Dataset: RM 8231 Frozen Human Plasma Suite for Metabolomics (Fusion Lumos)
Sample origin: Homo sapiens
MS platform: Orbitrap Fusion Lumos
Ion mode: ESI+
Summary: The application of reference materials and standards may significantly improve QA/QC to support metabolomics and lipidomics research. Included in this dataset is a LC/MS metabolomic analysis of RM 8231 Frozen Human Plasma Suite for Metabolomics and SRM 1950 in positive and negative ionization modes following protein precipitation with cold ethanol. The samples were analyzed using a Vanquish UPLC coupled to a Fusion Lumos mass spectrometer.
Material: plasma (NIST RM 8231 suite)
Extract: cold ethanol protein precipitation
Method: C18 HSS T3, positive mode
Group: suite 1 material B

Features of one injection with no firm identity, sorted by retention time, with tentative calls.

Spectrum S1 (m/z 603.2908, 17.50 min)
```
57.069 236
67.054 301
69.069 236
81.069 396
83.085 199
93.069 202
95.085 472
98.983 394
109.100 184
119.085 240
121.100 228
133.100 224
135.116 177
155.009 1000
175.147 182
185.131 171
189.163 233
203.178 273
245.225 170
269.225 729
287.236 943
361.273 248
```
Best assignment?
Ion formula probably C29H48O11P+.
Fragment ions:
287.236 C20H31O+
269.225 C20H29+
245.225 C18H29+
203.178 C15H23+
189.163 C14H21+
185.131 C14H17+
175.147 C13H19+
155.009 C3H8O5P+
135.116 C10H15+
133.100 C10H13+
121.100 C9H13+
119.085 C9H11+
109.100 C8H13+
98.983 H4O4P+
95.085 C7H11+
93.069 C7H9+
83.085 C6H11+
81.069 C6H9+
69.069 C5H9+
67.054 C5H7+
57.069 C4H9+

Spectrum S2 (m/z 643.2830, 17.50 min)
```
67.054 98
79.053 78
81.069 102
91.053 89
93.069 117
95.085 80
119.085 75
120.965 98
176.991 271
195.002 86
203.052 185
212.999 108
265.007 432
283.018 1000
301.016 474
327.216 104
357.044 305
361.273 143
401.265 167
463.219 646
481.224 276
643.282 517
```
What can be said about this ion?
Likely the lipid LPI 20:4 (C29H49O12P, [M+Na]+).
Fragment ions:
643.282 C29H49NaO12P+ (precursor)
463.219 C23H37NaO6P+ (C6H12O6 lost)
401.265 C25H37O4+
283.018 C6H13NaO9P+
265.007 C6H11NaO8P+
212.999 C6H6NaO7+
203.052 C6H12NaO6+
195.002 C3H9NaO6P+
176.991 C3H7NaO5P+
119.085 C9H11+
95.085 C7H11+
93.069 C7H9+
91.053 C7H7+
81.069 C6H9+
79.053 C6H7+
67.054 C5H7+

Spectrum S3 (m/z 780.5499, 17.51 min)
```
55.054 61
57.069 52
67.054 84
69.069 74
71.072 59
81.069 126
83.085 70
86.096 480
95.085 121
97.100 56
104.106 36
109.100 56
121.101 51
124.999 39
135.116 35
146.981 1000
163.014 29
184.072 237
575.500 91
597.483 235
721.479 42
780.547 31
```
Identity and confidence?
Likely formula C42H80NO8P ([M+Na]+, ion C42H80NNaO8P+).
Fragment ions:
780.547 C42H80NNaO8P+ (precursor)
597.483 C39H65O4+ (C3H15NNaO4P lost)
575.500 C37H67O4+
146.981 C2H5NaO4P+
121.101 C9H13+
109.100 C8H13+
97.100 C7H13+
95.085 C7H11+
86.096 C5H12N+
83.085 C6H11+
81.069 C6H9+
69.069 C5H9+
67.054 C5H7+
57.069 C4H9+
55.054 C4H7+
